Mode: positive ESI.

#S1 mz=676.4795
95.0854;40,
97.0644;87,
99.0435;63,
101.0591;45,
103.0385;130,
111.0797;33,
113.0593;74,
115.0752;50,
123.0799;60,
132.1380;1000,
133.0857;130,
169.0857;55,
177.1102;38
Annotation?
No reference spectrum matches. Formula: undetermined. By mass alone: 133.0857 C6H13O3+, 132.1380 C7H18NO+, 123.0799 C8H11O+, 115.0752 C6H11O2+, 113.0593 C6H9O2+, 103.0385 C4H7O3+, 97.0644 C6H9O+. tR 5.1 min.

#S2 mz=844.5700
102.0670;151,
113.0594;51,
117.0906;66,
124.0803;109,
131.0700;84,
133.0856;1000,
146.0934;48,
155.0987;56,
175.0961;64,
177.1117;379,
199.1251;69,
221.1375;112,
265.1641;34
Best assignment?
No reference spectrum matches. Formula: undetermined. By mass alone: 133.0856 C6H13O3+, 131.0700 C6H11O3+, 117.0906 C6H13O2+, 113.0594 C6H9O2+. Often a marker: 133.0856 (polyethylene glycol unit); isomers are possible. tR 6.3 min.

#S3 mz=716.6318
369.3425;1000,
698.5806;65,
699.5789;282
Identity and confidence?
Best ion formula, uncertain: C49H82NO2+. tR 28.5 min.

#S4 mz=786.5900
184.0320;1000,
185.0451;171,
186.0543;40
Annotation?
Best ion formula, uncertain: C44H83NO8P+. What was isolated is the M+2 isotope of that ion. tR 19.9 min.

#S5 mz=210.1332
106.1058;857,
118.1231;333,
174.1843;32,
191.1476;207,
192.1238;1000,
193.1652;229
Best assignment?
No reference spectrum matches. Formula: undetermined. Losses from the precursor: H2O to 192.1238. By mass alone: 118.1231 C6H16NO+. tR 2.5 min.

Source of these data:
Source: Homo sapiens
Mass spectrometer: LTQ Velos ETD
Sample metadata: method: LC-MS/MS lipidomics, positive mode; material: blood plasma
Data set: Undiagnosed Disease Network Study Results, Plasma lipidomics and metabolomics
